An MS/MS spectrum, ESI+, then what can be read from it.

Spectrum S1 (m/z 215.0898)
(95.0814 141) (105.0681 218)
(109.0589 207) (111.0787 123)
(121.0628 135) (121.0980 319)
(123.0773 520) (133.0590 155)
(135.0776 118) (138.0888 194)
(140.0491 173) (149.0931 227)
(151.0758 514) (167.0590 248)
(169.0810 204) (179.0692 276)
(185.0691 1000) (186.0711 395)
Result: Tentative composition C10H15O5+. This scan alone may not settle the call. Some main peaks are unassigned, so the spectrum may be mixed. Retention 148 s.

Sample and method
Organism or sample type: Atta texana
Instrument: maXis
This injection: extract: dichloromethane-methanol (2:1); setting: fungus garden layer A; method: C18 reversed phase LC, maXis Q-TOF, ESI positive; material: fungus garden
Dataset: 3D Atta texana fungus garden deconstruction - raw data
